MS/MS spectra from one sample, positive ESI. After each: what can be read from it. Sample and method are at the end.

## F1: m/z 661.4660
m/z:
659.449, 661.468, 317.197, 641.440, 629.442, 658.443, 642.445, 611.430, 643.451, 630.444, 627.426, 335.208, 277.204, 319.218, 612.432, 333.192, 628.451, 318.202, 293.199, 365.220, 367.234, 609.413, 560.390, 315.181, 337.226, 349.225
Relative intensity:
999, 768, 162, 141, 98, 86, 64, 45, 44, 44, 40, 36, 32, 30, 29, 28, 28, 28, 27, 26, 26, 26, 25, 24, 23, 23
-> No confident formula. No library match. It comes off at 6.3 min.

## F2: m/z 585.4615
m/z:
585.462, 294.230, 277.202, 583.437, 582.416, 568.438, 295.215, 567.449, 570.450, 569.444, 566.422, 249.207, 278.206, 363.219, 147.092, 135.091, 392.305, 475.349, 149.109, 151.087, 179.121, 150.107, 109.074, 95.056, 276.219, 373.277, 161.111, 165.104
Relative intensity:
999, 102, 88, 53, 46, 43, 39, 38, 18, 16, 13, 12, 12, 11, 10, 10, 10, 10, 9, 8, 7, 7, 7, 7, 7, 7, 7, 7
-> Precursor loses H2O to 567.449. Fragments with one fitting formula: 151.087 C8H11N2O+, 135.091 C8H11N2+. No confident formula. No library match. It comes off at 6.5 min.

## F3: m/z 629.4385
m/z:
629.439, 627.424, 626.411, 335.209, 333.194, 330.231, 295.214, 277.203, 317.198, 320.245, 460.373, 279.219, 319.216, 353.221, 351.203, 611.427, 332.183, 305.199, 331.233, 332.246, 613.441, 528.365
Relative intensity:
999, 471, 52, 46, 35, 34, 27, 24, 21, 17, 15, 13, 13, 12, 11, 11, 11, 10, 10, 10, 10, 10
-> Ranked ion formulas (unconfirmed): C33H61N2O9+ 0.36. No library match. It comes off at 6.4 min.

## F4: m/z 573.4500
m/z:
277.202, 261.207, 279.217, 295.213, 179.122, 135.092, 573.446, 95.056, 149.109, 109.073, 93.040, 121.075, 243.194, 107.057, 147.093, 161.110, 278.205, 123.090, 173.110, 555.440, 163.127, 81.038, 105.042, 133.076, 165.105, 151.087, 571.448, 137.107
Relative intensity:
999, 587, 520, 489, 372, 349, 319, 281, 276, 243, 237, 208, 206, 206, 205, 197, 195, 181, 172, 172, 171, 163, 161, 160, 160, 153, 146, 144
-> Precursor loses H2O to 555.440. Fragments with one fitting formula: 137.107 C8H13N2+, 135.092 C8H11N2+, 133.076 C8H9N2+, 121.075 C7H9N2+. No confident formula. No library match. It comes off at 6.4 min.

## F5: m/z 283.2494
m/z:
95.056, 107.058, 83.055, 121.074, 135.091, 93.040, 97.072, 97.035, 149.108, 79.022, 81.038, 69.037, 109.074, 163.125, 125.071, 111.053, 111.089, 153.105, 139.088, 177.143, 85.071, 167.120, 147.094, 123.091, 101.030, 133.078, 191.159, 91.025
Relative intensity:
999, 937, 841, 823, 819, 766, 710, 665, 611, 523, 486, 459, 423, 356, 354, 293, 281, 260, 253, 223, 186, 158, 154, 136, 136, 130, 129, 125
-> Fragments with one fitting formula: 123.091 C7H11N2+. No confident formula. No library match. It comes off at 6.3 min.

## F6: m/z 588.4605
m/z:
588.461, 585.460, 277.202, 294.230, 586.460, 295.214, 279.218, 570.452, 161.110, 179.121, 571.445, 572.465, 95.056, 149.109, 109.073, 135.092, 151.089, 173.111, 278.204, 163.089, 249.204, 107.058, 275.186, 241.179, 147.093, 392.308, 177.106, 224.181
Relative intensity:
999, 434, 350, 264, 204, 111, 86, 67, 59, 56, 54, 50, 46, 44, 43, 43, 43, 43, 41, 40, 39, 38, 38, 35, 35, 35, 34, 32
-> Fragments with one fitting formula: 135.092 C8H11N2+. No confident formula. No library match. It comes off at 6.5 min.

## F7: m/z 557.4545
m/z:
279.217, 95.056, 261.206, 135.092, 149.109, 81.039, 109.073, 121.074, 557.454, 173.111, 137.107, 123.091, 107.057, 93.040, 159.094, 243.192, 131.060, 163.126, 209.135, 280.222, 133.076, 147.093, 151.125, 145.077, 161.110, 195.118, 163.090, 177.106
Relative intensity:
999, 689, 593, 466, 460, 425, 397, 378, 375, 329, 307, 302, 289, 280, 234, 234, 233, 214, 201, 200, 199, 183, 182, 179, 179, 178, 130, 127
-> Fragments with one fitting formula: 137.107 C8H13N2+, 135.092 C8H11N2+, 133.076 C8H9N2+, 131.060 C8H7N2+, 123.091 C7H11N2+. No confident formula. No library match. It comes off at 6.4 min.

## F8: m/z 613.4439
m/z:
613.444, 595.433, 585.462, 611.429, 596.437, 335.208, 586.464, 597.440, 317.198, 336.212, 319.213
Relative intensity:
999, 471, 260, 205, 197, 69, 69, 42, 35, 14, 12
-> Tentative composition C38H61O6+. A better scan would help confirm this. It comes off at 6.5 min.

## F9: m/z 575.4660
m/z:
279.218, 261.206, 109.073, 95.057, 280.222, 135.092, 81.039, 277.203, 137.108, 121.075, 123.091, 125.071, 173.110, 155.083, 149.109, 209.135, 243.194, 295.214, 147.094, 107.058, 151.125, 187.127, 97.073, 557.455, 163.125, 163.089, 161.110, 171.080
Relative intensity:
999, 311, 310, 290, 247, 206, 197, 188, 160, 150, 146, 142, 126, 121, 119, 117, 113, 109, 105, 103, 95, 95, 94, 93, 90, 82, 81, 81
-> Fragments with one fitting formula: 137.108 C8H13N2+, 135.092 C8H11N2+. No confident formula. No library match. It comes off at 6.4 min.

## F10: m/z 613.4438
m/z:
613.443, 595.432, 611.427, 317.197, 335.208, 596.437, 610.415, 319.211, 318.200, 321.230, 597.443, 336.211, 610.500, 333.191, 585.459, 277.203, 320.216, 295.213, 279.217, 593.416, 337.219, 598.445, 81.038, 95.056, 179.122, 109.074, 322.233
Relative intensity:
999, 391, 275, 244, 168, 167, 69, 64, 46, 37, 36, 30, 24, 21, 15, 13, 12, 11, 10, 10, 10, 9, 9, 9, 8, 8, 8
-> Tentative composition C38H61O6+. A better scan would help confirm this. It comes off at 6.4 min.

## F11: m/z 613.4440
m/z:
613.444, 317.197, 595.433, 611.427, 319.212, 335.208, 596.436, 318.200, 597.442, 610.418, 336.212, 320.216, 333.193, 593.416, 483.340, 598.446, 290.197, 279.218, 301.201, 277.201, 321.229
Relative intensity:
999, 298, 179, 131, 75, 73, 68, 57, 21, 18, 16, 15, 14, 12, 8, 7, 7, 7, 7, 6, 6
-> Tentative composition C38H61O6+. A better scan would help confirm this. It comes off at 6.4 min.
Peaks: 613.444 C38H61O6+ (precursor); 595.433 C38H59O5+ (H2O lost); 319.212 C16H31O6+; 317.197 C16H29O6+

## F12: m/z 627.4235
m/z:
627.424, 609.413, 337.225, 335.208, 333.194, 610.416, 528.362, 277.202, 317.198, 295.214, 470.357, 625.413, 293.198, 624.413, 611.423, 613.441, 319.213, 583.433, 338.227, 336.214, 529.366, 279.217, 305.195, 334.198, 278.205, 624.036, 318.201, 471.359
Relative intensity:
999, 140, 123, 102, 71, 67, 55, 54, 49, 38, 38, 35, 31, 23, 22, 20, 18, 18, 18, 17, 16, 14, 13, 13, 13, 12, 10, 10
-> Precursor loses H2O to 609.413, CO2 to 583.433. No confident formula. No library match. It comes off at 6.4 min.

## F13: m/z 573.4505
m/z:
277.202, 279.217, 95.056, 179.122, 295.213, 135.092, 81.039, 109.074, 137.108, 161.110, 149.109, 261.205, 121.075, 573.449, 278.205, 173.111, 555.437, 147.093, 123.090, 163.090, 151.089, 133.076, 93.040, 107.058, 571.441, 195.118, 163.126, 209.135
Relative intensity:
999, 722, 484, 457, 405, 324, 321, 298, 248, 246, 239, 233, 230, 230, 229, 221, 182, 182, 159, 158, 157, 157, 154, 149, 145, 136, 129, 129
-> Precursor loses H2O to 555.437. Fragments with one fitting formula: 137.108 C8H13N2+, 135.092 C8H11N2+, 133.076 C8H9N2+. No confident formula. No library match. It comes off at 6.4 min.

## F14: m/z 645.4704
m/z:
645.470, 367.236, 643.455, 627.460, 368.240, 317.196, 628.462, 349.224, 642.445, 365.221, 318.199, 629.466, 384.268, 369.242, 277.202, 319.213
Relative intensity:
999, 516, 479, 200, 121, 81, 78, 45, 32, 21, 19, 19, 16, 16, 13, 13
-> Ion C37H66NaO7+, likely [M+Na]+ of C37H66O7; structure open. It comes off at 6.5 min.

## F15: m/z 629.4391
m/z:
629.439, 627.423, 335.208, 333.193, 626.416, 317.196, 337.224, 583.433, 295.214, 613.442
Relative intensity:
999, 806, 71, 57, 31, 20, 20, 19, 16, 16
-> No confident formula. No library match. It comes off at 6.4 min.

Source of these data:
Source given for the study: Several mushrooms species
Instrument: impact HD
Material: mushroom fruiting body tissue
Extract: methanol
Setting: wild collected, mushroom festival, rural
Title: Mount Pisgah Mushrooms 2019 Samples
